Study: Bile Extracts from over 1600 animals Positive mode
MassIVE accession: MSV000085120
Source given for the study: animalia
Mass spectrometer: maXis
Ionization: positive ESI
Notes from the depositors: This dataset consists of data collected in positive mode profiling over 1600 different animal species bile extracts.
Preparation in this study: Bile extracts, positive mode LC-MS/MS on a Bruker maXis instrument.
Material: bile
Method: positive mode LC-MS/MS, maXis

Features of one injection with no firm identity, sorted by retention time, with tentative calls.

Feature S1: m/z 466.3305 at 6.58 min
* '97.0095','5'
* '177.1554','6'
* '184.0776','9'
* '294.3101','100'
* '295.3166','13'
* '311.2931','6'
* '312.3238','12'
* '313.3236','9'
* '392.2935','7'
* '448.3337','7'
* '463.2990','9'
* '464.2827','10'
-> The ion is C23H49NO6P+. A better scan would help confirm this.

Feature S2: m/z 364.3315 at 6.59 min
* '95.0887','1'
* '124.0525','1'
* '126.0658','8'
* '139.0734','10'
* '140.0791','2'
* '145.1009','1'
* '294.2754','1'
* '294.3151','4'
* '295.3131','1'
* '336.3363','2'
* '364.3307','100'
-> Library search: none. Tentative formulas, best first: C22H42N3O+ (67% of fragment height). Mass differences fit CO to 336.3363. Small ions: 145.1009 C11H13+.

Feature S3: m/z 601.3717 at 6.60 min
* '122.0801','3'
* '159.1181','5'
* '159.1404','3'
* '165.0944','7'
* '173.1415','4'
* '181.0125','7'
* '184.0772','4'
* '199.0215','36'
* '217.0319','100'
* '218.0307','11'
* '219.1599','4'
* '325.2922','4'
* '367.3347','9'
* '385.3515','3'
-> Best ion formula, uncertain: C33H54NaO8+. A better scan would help confirm this. Estimated probability 0.78.

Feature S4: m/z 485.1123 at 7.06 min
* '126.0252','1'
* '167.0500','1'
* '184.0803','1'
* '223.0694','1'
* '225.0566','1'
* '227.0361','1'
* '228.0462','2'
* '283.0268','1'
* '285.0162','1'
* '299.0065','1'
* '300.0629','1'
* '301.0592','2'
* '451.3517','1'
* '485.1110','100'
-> Best ion formula, uncertain: C23H21F3N2NaO3S+. This ion alone may not settle the call. Estimated probability 0.76.

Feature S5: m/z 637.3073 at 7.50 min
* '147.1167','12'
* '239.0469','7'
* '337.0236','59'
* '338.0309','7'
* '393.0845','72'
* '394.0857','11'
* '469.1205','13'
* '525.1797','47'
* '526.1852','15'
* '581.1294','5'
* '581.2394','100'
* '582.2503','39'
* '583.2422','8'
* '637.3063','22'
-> Main product ions: 581.2394 C29H43O8P2+, 393.0845 C15H23O8P2+. Best ion formula, uncertain: C33H51O8P2+. Estimated probability 0.58.
Structure candidates for C33H50O8P2 [M+H]+, most likely first: CC(C)(C)c1ccc(OP2(=O)OCC3(CO2)COP(=O)(Oc2ccc(C(C)(C)C)cc2C(C)(C)C)OC3)c(C(C)(C)C)c1 47% | other 53%

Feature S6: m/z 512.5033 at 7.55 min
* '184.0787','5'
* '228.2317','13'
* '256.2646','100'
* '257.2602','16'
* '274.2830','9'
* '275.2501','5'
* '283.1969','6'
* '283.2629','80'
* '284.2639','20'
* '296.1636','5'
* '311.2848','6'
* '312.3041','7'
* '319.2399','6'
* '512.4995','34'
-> The ion is C32H66NO3+. A better scan would help confirm this. Estimated probability 0.96.

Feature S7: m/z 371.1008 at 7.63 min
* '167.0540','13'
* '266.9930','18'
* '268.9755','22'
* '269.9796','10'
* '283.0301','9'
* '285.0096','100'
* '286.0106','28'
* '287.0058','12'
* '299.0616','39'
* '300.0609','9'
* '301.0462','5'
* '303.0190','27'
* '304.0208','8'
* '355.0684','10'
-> Reads as siloxane background ion. Estimated probability 0.95.

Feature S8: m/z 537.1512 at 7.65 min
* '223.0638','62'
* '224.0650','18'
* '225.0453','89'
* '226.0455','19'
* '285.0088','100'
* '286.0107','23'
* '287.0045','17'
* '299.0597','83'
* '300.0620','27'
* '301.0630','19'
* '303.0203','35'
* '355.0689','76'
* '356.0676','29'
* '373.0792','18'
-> Reads as siloxane background ion. Estimated probability 0.95.

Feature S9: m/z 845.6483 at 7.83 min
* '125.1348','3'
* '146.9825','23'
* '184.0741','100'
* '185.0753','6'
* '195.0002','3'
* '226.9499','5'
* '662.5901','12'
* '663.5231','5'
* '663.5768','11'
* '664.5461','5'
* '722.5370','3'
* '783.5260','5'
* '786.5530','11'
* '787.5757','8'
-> Tentatively the lipid SM 45:7;O2 (C50H89N2O6P, [M+H]+). Estimated probability 0.59.

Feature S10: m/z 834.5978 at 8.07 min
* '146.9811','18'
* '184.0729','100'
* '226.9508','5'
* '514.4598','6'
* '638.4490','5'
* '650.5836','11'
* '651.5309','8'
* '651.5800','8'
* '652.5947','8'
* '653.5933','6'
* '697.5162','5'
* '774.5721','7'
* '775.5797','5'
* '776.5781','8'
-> Fragment formulas: 651.5800 C41H80O3P+, 184.0729 C5H15NO4P+. Ion C48H85NO8P+, likely [M+H]+ of C48H84NO8P; structure open. Class: Glycerophospholipids. Estimated probability 0.84.

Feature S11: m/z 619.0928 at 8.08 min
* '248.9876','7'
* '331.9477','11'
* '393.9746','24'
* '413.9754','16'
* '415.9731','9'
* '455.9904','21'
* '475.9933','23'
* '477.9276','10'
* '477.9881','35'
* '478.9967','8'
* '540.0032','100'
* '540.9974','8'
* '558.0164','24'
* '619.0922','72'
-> Reads as inorganic or metal-containing ion. A better scan would help confirm this. Estimated probability 0.78.

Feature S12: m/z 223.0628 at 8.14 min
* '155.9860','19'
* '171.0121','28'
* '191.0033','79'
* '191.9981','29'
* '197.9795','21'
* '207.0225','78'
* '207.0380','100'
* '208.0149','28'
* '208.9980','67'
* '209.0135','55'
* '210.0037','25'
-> Reads as siloxane background ion. A better scan would help confirm this. Estimated probability 0.93.

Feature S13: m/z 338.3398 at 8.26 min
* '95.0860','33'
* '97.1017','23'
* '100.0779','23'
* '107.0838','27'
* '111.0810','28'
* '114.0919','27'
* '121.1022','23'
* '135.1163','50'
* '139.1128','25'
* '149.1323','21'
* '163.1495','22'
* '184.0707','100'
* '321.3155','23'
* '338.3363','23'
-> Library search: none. No formula scored well. Mass differences fit NH3 to 321.3155. Small ions: 139.1128 C9H15O+, 97.1017 C7H13+, 95.0860 C7H11+.

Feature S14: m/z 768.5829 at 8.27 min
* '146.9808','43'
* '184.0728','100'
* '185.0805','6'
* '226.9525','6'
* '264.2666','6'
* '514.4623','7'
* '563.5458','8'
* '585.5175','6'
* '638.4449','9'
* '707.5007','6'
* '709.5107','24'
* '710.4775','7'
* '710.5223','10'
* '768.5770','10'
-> Best ion formula, uncertain: C44H83NO7P+. A better scan would help confirm this. Estimated probability 0.60.

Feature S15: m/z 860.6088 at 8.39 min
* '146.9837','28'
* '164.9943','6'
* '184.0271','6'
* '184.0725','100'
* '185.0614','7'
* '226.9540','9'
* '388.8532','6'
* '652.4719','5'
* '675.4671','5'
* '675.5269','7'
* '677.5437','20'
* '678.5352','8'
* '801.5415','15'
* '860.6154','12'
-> Ion C50H87NO8P+, likely [M+H]+ of C50H86NO8P; structure open. A better scan would help confirm this. Estimated probability 0.70.

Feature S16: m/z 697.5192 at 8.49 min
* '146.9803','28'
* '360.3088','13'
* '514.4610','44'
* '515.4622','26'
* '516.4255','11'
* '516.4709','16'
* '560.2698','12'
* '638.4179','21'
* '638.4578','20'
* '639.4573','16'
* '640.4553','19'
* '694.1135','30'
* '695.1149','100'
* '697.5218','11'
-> Best ion formula, uncertain: C37H75N2NaO6P+. A better scan would help confirm this.

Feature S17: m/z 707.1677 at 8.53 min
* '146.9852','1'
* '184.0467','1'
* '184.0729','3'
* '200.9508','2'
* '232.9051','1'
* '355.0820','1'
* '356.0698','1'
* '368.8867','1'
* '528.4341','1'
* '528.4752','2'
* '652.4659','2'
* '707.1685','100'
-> Reads as siloxane background ion. A better scan would help confirm this. Estimated probability 0.93.

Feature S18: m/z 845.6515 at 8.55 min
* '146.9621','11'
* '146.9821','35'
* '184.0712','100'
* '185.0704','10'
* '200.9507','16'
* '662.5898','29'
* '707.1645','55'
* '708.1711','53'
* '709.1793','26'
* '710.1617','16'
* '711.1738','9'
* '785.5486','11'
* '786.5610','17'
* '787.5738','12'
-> Best ion formula, uncertain: C50H90N2O6P+. Much of the strong signal is not assigned to this ion.

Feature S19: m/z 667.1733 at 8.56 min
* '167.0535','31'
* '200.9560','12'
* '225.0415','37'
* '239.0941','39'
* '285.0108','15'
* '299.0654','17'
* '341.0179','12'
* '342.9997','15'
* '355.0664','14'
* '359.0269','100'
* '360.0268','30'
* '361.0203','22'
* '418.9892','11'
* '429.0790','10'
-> Reads as siloxane background ion. Estimated probability 0.95.

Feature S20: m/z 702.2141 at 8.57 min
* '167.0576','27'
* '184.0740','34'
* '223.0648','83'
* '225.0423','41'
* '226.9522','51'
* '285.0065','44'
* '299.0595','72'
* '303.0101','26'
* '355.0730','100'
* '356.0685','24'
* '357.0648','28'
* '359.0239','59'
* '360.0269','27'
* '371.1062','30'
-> Reads as siloxane background ion. Estimated probability 0.95.

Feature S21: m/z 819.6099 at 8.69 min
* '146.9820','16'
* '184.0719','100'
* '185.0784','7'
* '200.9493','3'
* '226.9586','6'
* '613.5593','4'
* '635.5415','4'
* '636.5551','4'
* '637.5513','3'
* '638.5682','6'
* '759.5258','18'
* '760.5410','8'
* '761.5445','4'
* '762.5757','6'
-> Best ion formula, uncertain: C48H85NO7P+. The selected precursor is its M+1 isotope peak. Estimated probability 0.51.

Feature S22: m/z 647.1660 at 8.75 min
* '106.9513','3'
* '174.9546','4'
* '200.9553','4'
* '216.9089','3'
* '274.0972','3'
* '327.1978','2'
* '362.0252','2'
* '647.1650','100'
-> Reads as siloxane background ion. A better scan would help confirm this. Estimated probability 0.93.

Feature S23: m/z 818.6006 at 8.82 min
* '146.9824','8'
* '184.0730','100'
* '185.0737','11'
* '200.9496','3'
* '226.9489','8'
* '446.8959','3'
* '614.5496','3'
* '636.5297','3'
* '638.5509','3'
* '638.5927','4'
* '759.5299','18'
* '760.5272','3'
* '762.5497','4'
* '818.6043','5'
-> Ion C48H85NO7P+, likely [M+H]+ of C48H84NO7P; structure open. Class: Glycerophospholipids. Estimated probability 0.76.

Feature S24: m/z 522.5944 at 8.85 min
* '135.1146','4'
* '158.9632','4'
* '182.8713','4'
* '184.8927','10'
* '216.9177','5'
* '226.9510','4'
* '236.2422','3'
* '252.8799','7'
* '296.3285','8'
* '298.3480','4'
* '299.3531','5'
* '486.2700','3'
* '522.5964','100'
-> Best ion formula, uncertain: C36H76N+. A better scan would help confirm this.

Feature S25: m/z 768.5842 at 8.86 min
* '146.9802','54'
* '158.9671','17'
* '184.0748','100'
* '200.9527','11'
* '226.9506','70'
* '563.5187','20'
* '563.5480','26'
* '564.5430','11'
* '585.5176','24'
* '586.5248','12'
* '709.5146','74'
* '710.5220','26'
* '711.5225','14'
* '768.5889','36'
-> Best ion formula, uncertain: C42H84NNaO7P+. Class: Glycerophospholipids. Estimated probability 0.76.

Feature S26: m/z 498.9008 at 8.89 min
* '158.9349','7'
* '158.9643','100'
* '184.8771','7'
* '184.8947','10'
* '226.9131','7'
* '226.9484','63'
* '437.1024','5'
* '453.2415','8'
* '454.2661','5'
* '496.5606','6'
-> Reads as inorganic or metal-containing ion. A better scan would help confirm this. Estimated probability 0.78.

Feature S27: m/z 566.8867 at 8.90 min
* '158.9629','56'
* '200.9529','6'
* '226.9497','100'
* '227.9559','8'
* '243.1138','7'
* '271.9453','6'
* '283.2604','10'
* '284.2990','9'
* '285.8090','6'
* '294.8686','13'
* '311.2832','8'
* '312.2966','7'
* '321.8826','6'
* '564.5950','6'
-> Likely salt cluster ion: C8O8F12Na5+. Estimated probability 0.86.

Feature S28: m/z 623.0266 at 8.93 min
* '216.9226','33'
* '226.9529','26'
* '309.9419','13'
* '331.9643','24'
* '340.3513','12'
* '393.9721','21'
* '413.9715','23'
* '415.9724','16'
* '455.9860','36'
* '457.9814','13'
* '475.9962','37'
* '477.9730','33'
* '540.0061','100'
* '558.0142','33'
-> Reads as inorganic or metal-containing ion. A better scan would help confirm this. Estimated probability 0.78.

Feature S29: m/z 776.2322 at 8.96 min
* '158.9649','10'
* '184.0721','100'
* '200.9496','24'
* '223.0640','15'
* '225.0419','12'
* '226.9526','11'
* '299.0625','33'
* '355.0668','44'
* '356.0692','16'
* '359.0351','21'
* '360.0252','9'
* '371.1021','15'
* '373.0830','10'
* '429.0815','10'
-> Reads as siloxane background ion. A better scan would help confirm this. Estimated probability 0.93.
